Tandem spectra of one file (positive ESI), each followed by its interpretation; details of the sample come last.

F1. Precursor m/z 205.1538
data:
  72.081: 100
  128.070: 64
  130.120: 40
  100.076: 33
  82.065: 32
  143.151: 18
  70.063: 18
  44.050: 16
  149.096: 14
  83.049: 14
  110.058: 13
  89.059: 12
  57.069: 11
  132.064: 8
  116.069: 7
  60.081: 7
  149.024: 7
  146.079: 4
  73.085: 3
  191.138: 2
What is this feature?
Tentative composition C9H21N2O3+. It comes off at 1737 s.
Peak formulas, by exact mass: m/z 44.050 C2H6N+ (loss of C7H15NO3); m/z 57.069 C4H9+ (loss of C5H12N2O3); m/z 60.081 C3H10N+ (loss of C6H11NO3); m/z 72.081 C4H10N+ (loss of C5H11NO3); m/z 82.065 C5H8N+ (loss of C4H13NO3); m/z 83.049 C5H7O+ (loss of C4H14N2O2); m/z 89.059 C4H9O2+ (loss of C5H12N2O); m/z 100.076 C5H10NO+ (loss of C4H11NO2); m/z 128.070 C6H10NO2+ (loss of C3H11NO)

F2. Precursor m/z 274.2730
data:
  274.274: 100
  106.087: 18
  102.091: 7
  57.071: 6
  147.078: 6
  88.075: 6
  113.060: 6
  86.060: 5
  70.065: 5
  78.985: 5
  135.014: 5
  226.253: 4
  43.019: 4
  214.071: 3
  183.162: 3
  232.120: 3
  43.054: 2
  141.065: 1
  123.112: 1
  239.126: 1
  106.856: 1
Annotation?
C16H36NO2+; most likely C16H35NO2 as [M+H]+. No structure assigned. It comes off at 1859 s.
Possible structures (probability): Lauryldiethanolamine, CCCCCCCCCCCCN(CCO)CCO as [M+H]+, p=33%; Palmitic acid, CCCCCCCCCCCCCCCC(=O)O as [M+NH4]+, p=33%; Methyl pentadecanoate, CCCCCCCCCCCCCCC(=O)OC as [M+NH4]+, p=3%; other, p=31%
Peak formulas, by exact mass: m/z 43.019 C2H3O+; m/z 43.054 C3H7+; m/z 57.071 C4H9+; m/z 70.065 C4H8N+; m/z 86.060 C4H8NO+ (loss of C12H28O); m/z 88.075 C4H10NO+ (loss of C12H26O); m/z 102.091 C5H12NO+ (loss of C11H24O); m/z 106.087 C4H12NO2+ (loss of C12H24); m/z 226.253 C15H32N+ (loss of CH4O2); m/z 274.274 C16H36NO2+ precursor

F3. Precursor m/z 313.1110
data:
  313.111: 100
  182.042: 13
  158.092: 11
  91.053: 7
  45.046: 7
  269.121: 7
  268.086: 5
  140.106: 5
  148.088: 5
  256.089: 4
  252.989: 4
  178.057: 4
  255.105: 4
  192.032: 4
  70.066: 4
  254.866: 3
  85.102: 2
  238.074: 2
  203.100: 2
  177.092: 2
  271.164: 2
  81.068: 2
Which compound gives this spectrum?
Neutral losses: CO2 to 269.121. By mass alone: 85.102 C6H13+, 70.066 C4H8N+. Commonly read as 70.066 (proline immonium), though other structures fit. No confident formula. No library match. It comes off at 1868 s.

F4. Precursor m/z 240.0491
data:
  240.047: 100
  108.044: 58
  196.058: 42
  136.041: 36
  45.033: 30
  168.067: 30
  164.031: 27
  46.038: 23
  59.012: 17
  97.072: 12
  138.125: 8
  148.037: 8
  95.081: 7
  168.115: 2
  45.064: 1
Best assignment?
Tentative composition C8H11NNaO6+. Another ion of the same compound would help confirm this. It comes off at 1888 s.
Peak formulas, by exact mass: m/z 45.033 C2H5O+ (loss of C6H6NNaO5); m/z 59.012 C2H3O2+ (loss of C6H8NNaO4); m/z 108.044 C6H6NO+ (loss of C2H5NaO5); m/z 148.037 C6H7NNaO2+ (loss of C2H4O4); m/z 164.031 C6H7NNaO3+ (loss of C2H4O3); m/z 196.058 C7H11NNaO4+ (loss of CO2); m/z 240.047 C8H11NNaO6+ precursor

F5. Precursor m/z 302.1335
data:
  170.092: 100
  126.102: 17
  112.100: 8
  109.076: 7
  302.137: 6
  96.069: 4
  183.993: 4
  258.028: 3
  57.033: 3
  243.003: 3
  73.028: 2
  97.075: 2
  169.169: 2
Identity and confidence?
Tentative composition C12H20N3O6+. It comes off at 1860 s.
Possible structures (probability): C[n+]1cc(CC(N)C(=O)O)n(C2OC(CO)C(O)C2O)c1 as [M]+, p=14%; Cn1cncc1CC(NC1OC(CO)C(O)C1O)C(=O)O as [M+H]+ (in silico), p=12%; other, p=74%
Peak formulas, by exact mass: m/z 109.076 C6H9N2+ (loss of C6H11NO6); m/z 126.102 C6H12N3+ (loss of C6H8O6); m/z 170.092 C7H12N3O2+ (loss of C5H8O4); m/z 302.137 C12H20N3O6+ precursor

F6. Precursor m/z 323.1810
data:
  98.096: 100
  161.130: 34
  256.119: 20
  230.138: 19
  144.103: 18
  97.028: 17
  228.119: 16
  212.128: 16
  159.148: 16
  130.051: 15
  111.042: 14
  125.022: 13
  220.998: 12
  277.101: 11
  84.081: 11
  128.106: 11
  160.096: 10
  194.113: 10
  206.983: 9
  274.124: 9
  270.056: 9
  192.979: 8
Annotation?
Neutral losses: C6H10O5 to 161.130. Formula candidates: C13H27N2O7+ 0.57. Top candidate: [M+H]+ of C13H26N2O7. Under C13H27N2O7+: fragment formulas: 256.119 C12H18NO5+, 230.138 C11H20NO4+, 212.128 C11H18NO3+, 161.130 C7H17N2O2+, 160.096 C7H14NO3+, 159.148 C8H19N2O+, 144.103 C7H14NO2+, 130.051 C5H8NO3+, 128.106 C7H14NO+, 125.022 C6H5O3+, 98.096 C6H12N+, 97.028 C5H5O2+, 84.081 C5H10N+. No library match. It comes off at 1892 s.

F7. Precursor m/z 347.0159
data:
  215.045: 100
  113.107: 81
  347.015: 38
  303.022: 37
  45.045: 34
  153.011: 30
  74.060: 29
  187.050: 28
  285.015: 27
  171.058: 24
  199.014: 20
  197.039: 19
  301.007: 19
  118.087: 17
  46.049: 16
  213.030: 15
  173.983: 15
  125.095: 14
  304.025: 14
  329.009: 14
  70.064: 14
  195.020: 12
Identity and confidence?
By mass alone: 118.087 C5H12NO2+, 113.107 C6H13N2+, 74.060 C3H8NO+, 70.064 C4H8N+. No confident formula. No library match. It comes off at 1727 s.

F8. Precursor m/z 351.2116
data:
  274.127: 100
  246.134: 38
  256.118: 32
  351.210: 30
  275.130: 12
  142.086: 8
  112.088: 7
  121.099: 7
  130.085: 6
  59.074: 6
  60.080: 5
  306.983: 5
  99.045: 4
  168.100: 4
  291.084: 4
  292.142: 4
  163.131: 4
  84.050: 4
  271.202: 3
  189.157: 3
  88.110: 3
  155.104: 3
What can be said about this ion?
By mass alone: 60.080 C3H10N+. Formula candidates: C15H31N2O7+ 0.15. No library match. It comes off at 1863 s.

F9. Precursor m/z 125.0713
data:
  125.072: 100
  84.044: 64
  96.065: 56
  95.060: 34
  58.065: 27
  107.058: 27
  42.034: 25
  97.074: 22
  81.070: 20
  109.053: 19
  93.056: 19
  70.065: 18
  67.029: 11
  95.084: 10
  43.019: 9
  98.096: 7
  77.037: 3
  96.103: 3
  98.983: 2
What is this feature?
Tentative composition C6H9N2O+. It comes off at 1719 s.
Peak formulas, by exact mass: m/z 42.034 C2H4N+ (loss of C4H5NO); m/z 43.019 C2H3O+ (loss of C4H6N2); m/z 58.065 C3H8N+ (loss of C3HNO); m/z 67.029 C3H3N2+ (loss of C3H6O); m/z 70.065 C4H8N+ (loss of C2HNO); m/z 84.044 C4H6NO+ (loss of C2H3N); m/z 95.060 C5H7N2+ (loss of CH2O); m/z 125.072 C6H9N2O+ precursor

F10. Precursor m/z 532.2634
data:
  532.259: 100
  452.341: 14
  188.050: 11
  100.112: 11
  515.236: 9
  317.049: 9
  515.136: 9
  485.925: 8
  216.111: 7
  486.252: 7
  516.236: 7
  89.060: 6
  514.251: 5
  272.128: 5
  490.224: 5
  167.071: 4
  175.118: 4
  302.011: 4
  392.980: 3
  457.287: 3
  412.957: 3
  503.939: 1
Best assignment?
Neutral losses: NH3 to 515.236, H2O to 514.251. By mass alone: 100.112 C6H14N+, 89.060 C4H9O2+. Commonly read as 89.060 (polyethylene glycol unit), though other structures fit. No confident formula. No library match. It comes off at 1809 s.

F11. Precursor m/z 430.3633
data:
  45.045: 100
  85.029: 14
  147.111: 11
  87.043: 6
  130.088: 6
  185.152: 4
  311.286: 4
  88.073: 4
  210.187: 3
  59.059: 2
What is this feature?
Formula candidates: C23H48N3O4+ 0.53. Top candidate: [M+H]+ of C23H47N3O4. Under C23H48N3O4+: assigned ions: 147.111 C6H15N2O2+, 130.088 C6H12NO2+, 87.043 C4H7O2+, 85.029 C4H5O2+. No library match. It comes off at 1836 s.

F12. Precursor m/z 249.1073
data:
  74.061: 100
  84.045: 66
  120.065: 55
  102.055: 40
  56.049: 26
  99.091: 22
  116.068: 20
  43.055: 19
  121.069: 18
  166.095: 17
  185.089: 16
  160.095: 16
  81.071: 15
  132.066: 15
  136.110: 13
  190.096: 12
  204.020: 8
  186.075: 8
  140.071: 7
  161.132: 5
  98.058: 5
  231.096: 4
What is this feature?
[M+H]+ of C9H16N2O6, probably gamma-glutamylthreonine, CC(O)C(NC(=O)CCC(N)C(=O)O)C(=O)O. Likely class: Carboxylic acids and derivatives. It comes off at 1818 s.
Possible structures for C9H16N2O6 [M+H]+ (probability): gamma-glutamylthreonine, CC(O)C(NC(=O)CCC(N)C(=O)O)C(=O)O, p=73%; other, p=27%
Peak formulas, by exact mass: m/z 43.055 C3H7+; m/z 56.049 C3H6N+ (loss of C6H11NO6); m/z 74.061 C3H8NO+ (loss of C6H9NO5); m/z 81.071 C6H9+ (loss of C3H8N2O6); m/z 84.045 C4H6NO+ (loss of C5H11NO5); m/z 99.091 C5H11N2+ (loss of C4H6O6); m/z 102.055 C4H8NO2+ (loss of C5H9NO4); m/z 120.065 C4H10NO3+ (loss of C5H7NO3); m/z 132.066 C5H10NO3+ (loss of C4H7NO3); m/z 140.071 C7H10NO2+ (loss of C2H7NO4); m/z 160.095 C7H14NO3+ (loss of C2H3NO3); m/z 186.075 C8H12NO4+ (loss of CH5NO2)

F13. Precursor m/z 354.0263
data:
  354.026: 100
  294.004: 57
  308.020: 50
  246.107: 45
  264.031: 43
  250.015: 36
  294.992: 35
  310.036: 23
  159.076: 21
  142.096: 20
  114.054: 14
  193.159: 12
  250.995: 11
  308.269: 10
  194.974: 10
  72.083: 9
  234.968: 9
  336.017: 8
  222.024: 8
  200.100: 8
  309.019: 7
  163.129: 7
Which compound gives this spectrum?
Neutral losses: H2O to 336.017, CO2 to 310.036, CH2O2 to 308.020, C2H4O2 to 294.004. No confident formula. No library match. It comes off at 1817 s.

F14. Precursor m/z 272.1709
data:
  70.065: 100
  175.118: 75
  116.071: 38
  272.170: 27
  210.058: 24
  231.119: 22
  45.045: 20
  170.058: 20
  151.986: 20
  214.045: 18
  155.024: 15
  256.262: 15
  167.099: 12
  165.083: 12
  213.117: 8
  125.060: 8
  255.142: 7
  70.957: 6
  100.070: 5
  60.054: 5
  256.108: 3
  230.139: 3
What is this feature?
C11H22N5O3+; most likely C11H21N5O3 as [M+H]+. No structure assigned. Likely class: Carboxylic acids and derivatives. It comes off at 1828 s.
Possible structures for C11H21N5O3 [M+H]+ (probability): Prolylarginine, N=C(N)NCCCC(NC(=O)C1CCCN1)C(=O)O, p=45%; NC(N)=NCCCC(N)C(=O)N1CCCC1C(=O)O, p=12%; other, p=43%
Peak formulas, by exact mass: m/z 70.065 C4H8N+; m/z 116.071 C5H10NO2+ (loss of C6H12N4O); m/z 125.060 C7H9O2+ (loss of C4H13N5O); m/z 175.118 C6H15N4O2+ (loss of C5H7NO); m/z 272.170 C11H22N5O3+ precursor

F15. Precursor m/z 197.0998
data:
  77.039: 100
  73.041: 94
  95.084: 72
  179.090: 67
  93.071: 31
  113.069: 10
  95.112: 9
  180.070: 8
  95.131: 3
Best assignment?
Tentatively Arginine, NC(N)=NCCCC(N)C(=O)O (C6H14N4O2, [M+Na]+). Likely class: Carboxylic acids and derivatives. Another ion of the same compound would help confirm this. It comes off at 1784 s.
Peak formulas, by exact mass: m/z 113.069 C3H10N2NaO+ (loss of C3H4N2O); m/z 179.090 C6H12N4NaO+ (loss of H2O)

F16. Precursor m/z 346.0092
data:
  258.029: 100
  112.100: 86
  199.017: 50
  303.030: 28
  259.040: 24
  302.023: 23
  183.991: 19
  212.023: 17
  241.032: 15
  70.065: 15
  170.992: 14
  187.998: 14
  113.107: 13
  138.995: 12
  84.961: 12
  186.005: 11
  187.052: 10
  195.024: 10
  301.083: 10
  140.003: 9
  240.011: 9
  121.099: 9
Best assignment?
By mass alone: 113.107 C6H13N2+, 70.065 C4H8N+. No confident formula. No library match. It comes off at 1735 s.

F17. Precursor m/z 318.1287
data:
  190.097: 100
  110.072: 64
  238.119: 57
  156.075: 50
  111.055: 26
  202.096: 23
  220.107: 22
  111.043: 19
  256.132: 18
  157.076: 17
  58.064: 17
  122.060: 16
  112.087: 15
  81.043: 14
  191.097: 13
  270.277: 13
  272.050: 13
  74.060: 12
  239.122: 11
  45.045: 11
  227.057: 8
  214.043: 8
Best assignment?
C12H20N3O7+; most likely C12H19N3O7 as [M+H]+. No structure assigned. Likely class: Carboxylic acids and derivatives. This scan alone may not settle the call. It comes off at 1750 s.
Possible structures for C12H19N3O7 [M+H]+ (probability): <small>D</small>-Fructose-<small>L</small>-histidine, O=C(O)C(Cc1cnc[nH]1)NCC(=O)C(O)C(O)C(O)CO, p=18%; N-(1-Deoxy-1-fructosyl)histidine, O=C(O)C(Cc1c[nH]cn1)NCC1(O)OC(CO)C(O)C1O, p=11%; O=C(O)C(Cc1cnc[nH]1)NCC1(O)OCC(O)C(O)C1O, p=4%; other, p=67%
Peak formulas, by exact mass: m/z 58.064 C3H8N+; m/z 74.060 C3H8NO+; m/z 81.043 C4H5N2+; m/z 110.072 C5H8N3+; m/z 111.055 C5H7N2O+; m/z 112.087 C5H10N3+; m/z 122.060 C7H8NO+ (loss of C5H12N2O6); m/z 190.097 C10H12N3O+ (loss of C2H8O6); m/z 202.096 C11H12N3O+ (loss of CH8O6); m/z 220.107 C11H14N3O2+ (loss of CH6O5); m/z 227.057 C10H11O6+ (loss of C2H9N3O); m/z 238.119 C11H16N3O3+ (loss of CH4O4)

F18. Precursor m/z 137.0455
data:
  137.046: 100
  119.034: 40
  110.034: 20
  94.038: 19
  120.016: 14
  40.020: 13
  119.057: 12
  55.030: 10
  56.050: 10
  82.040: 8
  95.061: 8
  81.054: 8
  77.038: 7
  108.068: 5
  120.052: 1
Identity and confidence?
C5H5N4O+; most likely C5H4N4O as [M+H]+. No structure assigned. It comes off at 1716 s.

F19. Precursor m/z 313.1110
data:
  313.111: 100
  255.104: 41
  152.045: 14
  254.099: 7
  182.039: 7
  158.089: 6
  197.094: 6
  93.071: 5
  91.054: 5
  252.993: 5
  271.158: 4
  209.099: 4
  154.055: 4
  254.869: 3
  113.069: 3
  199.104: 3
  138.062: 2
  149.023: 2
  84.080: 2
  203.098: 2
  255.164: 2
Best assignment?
By mass alone: 93.071 C7H9+, 91.054 C7H7+. No confident formula. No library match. It comes off at 1806 s.

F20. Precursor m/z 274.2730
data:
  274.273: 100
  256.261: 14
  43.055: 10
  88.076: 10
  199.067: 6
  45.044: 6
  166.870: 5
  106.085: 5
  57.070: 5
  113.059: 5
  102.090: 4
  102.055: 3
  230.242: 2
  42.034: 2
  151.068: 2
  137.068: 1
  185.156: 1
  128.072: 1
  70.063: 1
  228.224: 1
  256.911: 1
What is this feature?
Tentatively Lauryldiethanolamine, CCCCCCCCCCCCN(CCO)CCO or a related isomer (C16H35NO2, [M+H]+). It comes off at 1893 s.
Possible structures (probability): Lauryldiethanolamine, CCCCCCCCCCCCN(CCO)CCO as [M+H]+, p=33%; Palmitic acid, CCCCCCCCCCCCCCCC(=O)O as [M+NH4]+, p=21%; other, p=46%
Peak formulas, by exact mass: m/z 42.034 C2H4N+; m/z 43.055 C3H7+; m/z 57.070 C4H9+; m/z 88.076 C4H10NO+ (loss of C12H26O); m/z 102.090 C5H12NO+ (loss of C11H24O); m/z 106.085 C4H12NO2+ (loss of C12H24); m/z 256.261 C16H34NO+ (loss of H2O); m/z 274.273 C16H36NO2+ precursor

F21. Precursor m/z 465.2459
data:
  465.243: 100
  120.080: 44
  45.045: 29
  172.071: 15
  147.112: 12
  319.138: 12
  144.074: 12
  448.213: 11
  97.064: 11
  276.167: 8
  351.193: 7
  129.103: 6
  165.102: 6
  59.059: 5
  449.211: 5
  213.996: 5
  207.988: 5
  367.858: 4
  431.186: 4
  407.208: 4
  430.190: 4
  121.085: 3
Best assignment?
By mass alone: 147.112 C6H15N2O2+, 59.059 C2H7N2+. Formula candidates: C21H33N6O6+ 0.15. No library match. It comes off at 1712 s.

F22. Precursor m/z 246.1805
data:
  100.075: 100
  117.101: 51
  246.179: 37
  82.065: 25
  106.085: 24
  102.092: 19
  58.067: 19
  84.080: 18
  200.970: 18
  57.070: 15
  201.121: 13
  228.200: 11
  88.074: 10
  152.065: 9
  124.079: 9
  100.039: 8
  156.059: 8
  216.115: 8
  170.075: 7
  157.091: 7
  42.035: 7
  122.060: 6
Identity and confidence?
By mass alone: 117.101 C5H13N2O+, 106.085 C4H12NO2+, 88.074 C4H10NO+, 84.080 C5H10N+, 82.065 C5H8N+, 58.067 C3H8N+, 57.070 C4H9+, 42.035 C2H4N+. Commonly read as 84.080 (lysine or pipecolate immonium), though other structures fit. Formula candidates: C11H24N3O3+ 0.19. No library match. It comes off at 1729 s.

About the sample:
Organism or sample type: Homo sapiens
MS platform: 6545 Q-TOF LC/MS
Dataset: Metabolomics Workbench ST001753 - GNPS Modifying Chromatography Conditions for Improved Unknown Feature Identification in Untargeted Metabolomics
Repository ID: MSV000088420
